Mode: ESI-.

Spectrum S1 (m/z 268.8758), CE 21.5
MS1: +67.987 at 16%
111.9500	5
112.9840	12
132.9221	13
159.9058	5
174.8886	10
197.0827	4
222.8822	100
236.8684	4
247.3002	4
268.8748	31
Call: Reads as inorganic or metal-containing ion. Confidence 0.80. Observed at 28.6 min.

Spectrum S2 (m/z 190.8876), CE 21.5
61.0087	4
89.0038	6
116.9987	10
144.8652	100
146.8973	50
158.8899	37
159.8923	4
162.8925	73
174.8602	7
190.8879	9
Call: Reads as inorganic or metal-containing ion. Confidence 0.80. The spectrum may be mixed. Observed at 28.6 min.

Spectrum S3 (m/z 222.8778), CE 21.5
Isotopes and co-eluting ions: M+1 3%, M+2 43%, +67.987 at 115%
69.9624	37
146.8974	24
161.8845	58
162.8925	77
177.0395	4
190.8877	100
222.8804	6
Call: Reads as inorganic or metal-containing ion. Confidence 0.80. Observed at 28.6 min.

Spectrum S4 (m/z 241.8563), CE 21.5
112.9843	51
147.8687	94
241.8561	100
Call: Reads as inorganic or metal-containing ion. A better scan would help confirm this. Confidence 0.78. Observed at 28.6 min.

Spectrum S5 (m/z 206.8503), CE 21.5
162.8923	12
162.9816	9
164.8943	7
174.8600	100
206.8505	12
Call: Reads as inorganic or metal-containing ion. Confidence 0.80. Observed at 28.6 min.

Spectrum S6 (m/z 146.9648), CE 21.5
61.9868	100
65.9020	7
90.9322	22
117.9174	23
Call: Reads as inorganic or metal-containing ion. Confidence 0.65. The spectrum may be mixed. Observed at 28.6 min.

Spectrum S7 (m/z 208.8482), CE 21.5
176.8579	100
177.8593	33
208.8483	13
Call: Reads as inorganic or metal-containing ion. Confidence 0.80. Observed at 28.6 min.

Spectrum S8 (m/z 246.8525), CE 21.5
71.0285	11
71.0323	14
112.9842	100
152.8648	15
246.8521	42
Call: Reads as inorganic or metal-containing ion. Confidence 0.80. Observed at 28.6 min.

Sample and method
Species: Solanum lycopersicum
Acquired on: Thermo Q Exactive Plus Orbitrap
Sample metadata: treatment: control (no waterlogging); material: roots; strain: Moneymaker; method: C30 reversed phase, negative mode; extract: isopropanol/chloroform/methanol lipid extraction; chromatography: Reversed phase; Thermo Accucore C30 (150 x 2.1mm,2.6um)
Project: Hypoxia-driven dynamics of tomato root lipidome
